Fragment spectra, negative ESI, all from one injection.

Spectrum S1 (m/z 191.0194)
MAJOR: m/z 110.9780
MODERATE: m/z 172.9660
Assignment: Reads as inorganic or metal-containing ion. (p = 0.80) The spectrum may be mixed. Retention time: 1209 s. CE 35.

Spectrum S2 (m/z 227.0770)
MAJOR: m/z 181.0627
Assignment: Ion formula C7H15O8-; adduct and structure open. Another ion of the same compound would help confirm this. Some main peaks are unassigned, so the spectrum may be mixed. The spectrum may be mixed. Retention time: 1222 s. CE 35.

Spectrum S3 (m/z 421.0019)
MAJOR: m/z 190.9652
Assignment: Reads as inorganic or metal-containing ion. (p = 0.65). Retention time: 1216 s. CE 35.

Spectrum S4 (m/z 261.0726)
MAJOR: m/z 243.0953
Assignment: Ion formula probably C9H13N2O7-. This scan alone may not settle the call. Some main peaks are unassigned, so the spectrum may be mixed. Retention time: 1205 s. CE 35.

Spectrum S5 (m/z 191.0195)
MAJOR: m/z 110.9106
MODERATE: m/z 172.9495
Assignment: Ion formula probably C6H7O7-. Some main peaks are unassigned, so the spectrum may be mixed. The spectrum may be mixed. Retention time: 1244 s. CE 35.

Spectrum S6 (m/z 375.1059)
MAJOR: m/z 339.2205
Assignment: Ion formula probably C13H24ClO10-. Another ion of the same compound would help confirm this. Some main peaks are unassigned, so the spectrum may be mixed. Retention time: 1286 s. CE 35.

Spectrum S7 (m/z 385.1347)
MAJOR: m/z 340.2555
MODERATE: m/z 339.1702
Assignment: Ion formula probably C14H25O12-. Another ion of the same compound would help confirm this. Some main peaks are unassigned, so the spectrum may be mixed. Retention time: 1290 s. CE 35.

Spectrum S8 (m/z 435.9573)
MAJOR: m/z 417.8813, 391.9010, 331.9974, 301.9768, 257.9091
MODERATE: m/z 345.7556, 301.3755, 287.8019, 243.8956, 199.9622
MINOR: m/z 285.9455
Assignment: Reads as inorganic or metal-containing ion. (p = 0.65). Retention time: 1212 s. CE 35.

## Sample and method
Listed for the study as a whole: Petroselinum crispum, blank sample
Mass spectrometer: LTQ-FT (Thermo Fisher Scientific)
Run details: organism: Petroselinum crispum; tissue: root; cultivar: Paramount; treatment: cultivation shelf grown
Title: LC-MS analysis of parsley
